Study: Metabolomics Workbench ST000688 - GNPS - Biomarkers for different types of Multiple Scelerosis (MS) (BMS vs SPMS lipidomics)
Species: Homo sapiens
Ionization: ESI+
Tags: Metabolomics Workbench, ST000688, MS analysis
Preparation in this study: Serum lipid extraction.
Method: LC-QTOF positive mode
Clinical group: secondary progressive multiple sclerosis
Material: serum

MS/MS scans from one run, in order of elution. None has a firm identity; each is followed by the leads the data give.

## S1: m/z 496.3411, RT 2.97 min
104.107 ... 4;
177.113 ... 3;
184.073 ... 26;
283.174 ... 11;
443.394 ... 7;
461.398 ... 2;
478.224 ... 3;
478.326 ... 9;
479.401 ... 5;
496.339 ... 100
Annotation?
The ion is C24H51NO7P+.

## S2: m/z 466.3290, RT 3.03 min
89.060 ... 3;
133.086 ... 6;
239.148 ... 17;
294.315 ... 21 = C20H40N+;
312.325 ... 18 = C20H42NO+;
413.323 ... 3;
425.137 ... 4;
448.317 ... 10 = C23H47NO5P+ (loss of H2O);
449.381 ... 34;
466.329 ... 100 = C23H49NO6P+ precursor
What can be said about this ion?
The ion is C23H49NO6P+. Confidence 0.98.

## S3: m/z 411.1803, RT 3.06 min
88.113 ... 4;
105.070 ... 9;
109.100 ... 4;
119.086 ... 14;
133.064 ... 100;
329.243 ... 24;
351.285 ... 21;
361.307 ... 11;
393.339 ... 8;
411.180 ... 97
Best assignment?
Candidate ion formulas, none certain: C24H27O6+ (46% of fragment height). If right, neutral C24H26O6, [M+H]+. Assuming C24H27O6+: peaks explained: 133.064 C9H9O+, 119.086 C9H11+, 105.070 C8H9+.

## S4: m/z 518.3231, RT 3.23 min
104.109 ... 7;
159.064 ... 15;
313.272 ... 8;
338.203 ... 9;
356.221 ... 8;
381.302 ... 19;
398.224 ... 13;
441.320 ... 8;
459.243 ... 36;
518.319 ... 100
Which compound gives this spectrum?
Tentative composition C24H50NNaO7P+.

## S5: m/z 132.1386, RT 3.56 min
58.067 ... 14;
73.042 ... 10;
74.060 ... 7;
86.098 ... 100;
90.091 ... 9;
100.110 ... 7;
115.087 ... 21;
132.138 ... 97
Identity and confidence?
Tentative composition C7H18NO+. The call may need more than this one scan.

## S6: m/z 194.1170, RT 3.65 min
58.067 ... 6;
77.037 ... 5 = C6H5+;
79.054 ... 3;
107.049 ... 29 = C7H7O+ (loss of C4H9NO);
107.064 ... 4;
135.044 ... 88 = C8H7O2+ (loss of C3H9N);
194.117 ... 100 = C11H16NO2+ precursor
Identity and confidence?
Tentatively (4-carboxyphenyl)methyl-trimethylazanium, C[N+](C)(C)Cc1ccc(C(=O)O)cc1 or a related isomer (C11H16NO2, [M]+). Confidence 0.52.
Candidates for C11H16NO2 [M]+, with the chance of each: (4-carboxyphenyl)methyl-trimethylazanium, C[N+](C)(C)Cc1ccc(C(=O)O)cc1: 34%; (3-carboxyphenyl)methyl-trimethylazanium, C[N+](C)(C)Cc1cccc(C(=O)O)c1: 6%; other: 60%

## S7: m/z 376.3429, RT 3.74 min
57.071 ... 4;
85.100 ... 3;
95.085 ... 3;
256.964 ... 39;
267.269 ... 27 = C18H35O+;
274.977 ... 8;
285.280 ... 7 = C18H37O2+ (loss of C3H9NO2);
341.304 ... 100 = C21H41O3+ (loss of H2O + NH3);
359.316 ... 65 = C21H43O4+ (loss of NH3)
Identity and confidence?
Ion C21H46NO4+, likely [M+NH4]+ of C21H42O4; structure open. Confidence 0.97.

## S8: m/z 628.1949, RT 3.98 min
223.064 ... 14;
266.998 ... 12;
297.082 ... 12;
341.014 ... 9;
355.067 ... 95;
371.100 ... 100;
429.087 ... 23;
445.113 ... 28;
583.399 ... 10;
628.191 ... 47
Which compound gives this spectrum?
Reads as siloxane background ion. Confidence 0.95.

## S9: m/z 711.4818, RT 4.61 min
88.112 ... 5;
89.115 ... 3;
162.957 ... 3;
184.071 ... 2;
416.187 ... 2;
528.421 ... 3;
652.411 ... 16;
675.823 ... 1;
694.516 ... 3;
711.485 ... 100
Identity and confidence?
Neutral losses: C3H9N to 652.411. Low-mass fragments fit 88.112 C5H14N+.

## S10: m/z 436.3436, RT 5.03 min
57.071 ... 3;
71.089 ... 6;
149.023 ... 62 = C8H5O3+;
167.034 ... 18 = C8H7O4+;
261.147 ... 5;
279.157 ... 16;
357.926 ... 3;
377.130 ... 3;
391.283 ... 46 = C24H39O4+ (loss of C2H7N);
436.342 ... 100 = C26H46NO4+ precursor
What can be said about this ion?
Tentative composition C26H46NO4+. Class: Benzene and substituted derivatives. A better scan would help confirm this. Confidence 0.70.

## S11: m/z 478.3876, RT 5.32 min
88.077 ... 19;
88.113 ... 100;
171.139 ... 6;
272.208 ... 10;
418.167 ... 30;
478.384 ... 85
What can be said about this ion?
Low-mass fragments fit 88.113 C5H14N+, 88.077 C4H10NO+.

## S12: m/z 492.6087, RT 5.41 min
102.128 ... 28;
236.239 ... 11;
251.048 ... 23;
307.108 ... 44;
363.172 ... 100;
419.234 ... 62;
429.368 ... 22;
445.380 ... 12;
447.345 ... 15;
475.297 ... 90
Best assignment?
Low-mass fragments fit 102.128 C6H16N+.

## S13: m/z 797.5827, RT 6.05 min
184.073 ... 26 = C5H15NO4P+;
185.077 ... 4;
186.077 ... 3;
198.088 ... 4 = C6H17NO4P+;
504.340 ... 2;
738.441 ... 2;
766.533 ... 3 = C43H77NO8P+ (loss of CH5N);
780.554 ... 4 = C44H79NO8P+ (loss of NH3);
795.030 ... 2;
797.581 ... 100 = C44H82N2O8P+ precursor
What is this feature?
Ion C44H82N2O8P+, likely [M+NH4]+ of C44H78NO8P; structure open. Class: Glycerophospholipids. Confidence 0.76.

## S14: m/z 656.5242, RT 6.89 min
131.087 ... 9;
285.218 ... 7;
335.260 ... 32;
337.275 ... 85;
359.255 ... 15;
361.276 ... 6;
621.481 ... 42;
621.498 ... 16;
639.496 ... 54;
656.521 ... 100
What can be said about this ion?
Neutral losses: NH3 to 639.496.

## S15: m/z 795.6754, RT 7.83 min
124.999 ... 2 = C2H6O4P+;
184.073 ... 35 = C5H15NO4P+;
264.266 ... 3;
612.573 ... 3 = C41H74NO2+;
612.613 ... 4;
736.551 ... 8;
736.602 ... 4 = C44H83NO5P+ (loss of C3H9N);
787.667 ... 2;
793.112 ... 1;
795.673 ... 100 = C47H92N2O5P+ precursor
Best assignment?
Tentative composition C47H92N2O5P+. Another ion of the same compound would help confirm this. Confidence 0.57.

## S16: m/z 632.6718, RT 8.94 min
252.268 ... 18 = C17H34N+;
264.268 ... 100 = C18H34N+;
282.279 ... 28 = C18H36NO+;
368.388 ... 6 = C24H50NO+;
602.622 ... 9 = C41H80NO+ (loss of C2H6);
614.622 ... 32;
630.598 ... 3
What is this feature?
Tentative composition C43H86NO+. Confidence 0.70.

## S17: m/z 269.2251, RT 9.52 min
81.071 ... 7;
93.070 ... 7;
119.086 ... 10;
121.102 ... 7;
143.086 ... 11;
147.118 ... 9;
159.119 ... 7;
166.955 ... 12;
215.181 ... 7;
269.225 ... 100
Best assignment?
Low-mass fragments fit 143.086 C11H11+, 121.102 C9H13+, 119.086 C9H11+, 93.070 C7H9+.

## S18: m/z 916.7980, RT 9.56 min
595.472 ... 27;
597.488 ... 53;
601.519 ... 34 = C39H69O4+;
603.534 ... 37 = C39H71O4+;
617.514 ... 100 = C39H69O5+;
619.471 ... 12;
619.530 ... 38 = C39H71O5+;
621.488 ... 28;
899.714 ... 21;
899.769 ... 15 = C57H103O7+ (loss of NH3)
Best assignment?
Ion C57H106NO7+, likely [M+NH4]+ of C57H102O7; structure open. Class: Glycerolipids. Confidence 0.97.

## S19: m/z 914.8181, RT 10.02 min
88.112 ... 9;
263.237 ... 11 = C18H31O+;
337.274 ... 7 = C21H37O3+;
597.488 ... 29;
599.502 ... 80 = C39H67O4+;
601.515 ... 37 = C39H69O4+;
603.534 ... 100 = C39H71O4+;
612.608 ... 7 = C42H78NO+;
879.742 ... 18;
897.756 ... 19
What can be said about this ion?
Ion C58H108NO6+, likely [M+NH4]+ of C58H104O6; structure open. Class: Glycerolipids. A better scan would help confirm this. Confidence 0.92.

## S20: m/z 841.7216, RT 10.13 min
261.220 ... 3 = C18H29O+;
264.268 ... 4;
265.271 ... 2;
559.474 ... 4 = C36H63O4+;
563.502 ... 6 = C36H67O4+;
573.491 ... 2 = C37H65O4+;
585.486 ... 4 = C38H65O4+;
599.503 ... 7 = C39H67O4+;
823.717 ... 7 = C54H95O5+ (loss of H2O);
841.724 ... 100 = C54H97O6+ precursor
What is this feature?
Tentative composition C54H97O6+.

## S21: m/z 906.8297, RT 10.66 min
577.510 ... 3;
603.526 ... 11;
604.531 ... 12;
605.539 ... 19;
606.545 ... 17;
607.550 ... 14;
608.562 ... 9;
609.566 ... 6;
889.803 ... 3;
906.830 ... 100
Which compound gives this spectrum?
Neutral losses: NH3 to 889.803. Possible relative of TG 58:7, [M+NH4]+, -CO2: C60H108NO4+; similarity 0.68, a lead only.

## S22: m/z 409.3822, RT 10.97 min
121.101 ... 7 = C9H13+;
123.116 ... 5 = C9H15+;
135.118 ... 7;
147.115 ... 5;
149.133 ... 10 = C11H17+;
177.164 ... 6 = C13H21+;
191.179 ... 9 = C14H23+;
203.178 ... 11 = C15H23+;
217.195 ... 10 = C16H25+;
409.382 ... 100 = C30H49+ precursor
Which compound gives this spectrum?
Tentative composition C30H49+. The call may need more than this one scan. Confidence 0.66.

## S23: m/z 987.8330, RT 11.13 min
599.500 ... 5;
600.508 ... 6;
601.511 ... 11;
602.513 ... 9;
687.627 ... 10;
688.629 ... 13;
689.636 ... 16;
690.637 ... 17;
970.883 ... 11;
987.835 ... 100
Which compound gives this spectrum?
Tentative composition C63H112NaO6+. Another ion of the same compound would help confirm this.

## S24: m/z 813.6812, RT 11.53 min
184.073 ... 31 = C5H15NO4P+;
185.076 ... 1;
689.643 ... 1;
795.668 ... 1 = C47H92N2O5P+ (loss of H2O);
813.685 ... 100 = C47H94N2O6P+ precursor
What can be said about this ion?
Ion C47H94N2O6P+, likely [M+H]+ of C47H93N2O6P; structure open. Confidence 0.82.

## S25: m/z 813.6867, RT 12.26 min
184.072 ... 29 = C5H15NO4P+;
795.676 ... 1;
813.686 ... 100 = C47H94N2O6P+ precursor
Annotation?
Likely the lipid SM 42:2;O2 (C47H93N2O6P, [M+H]+). Confidence 0.82.
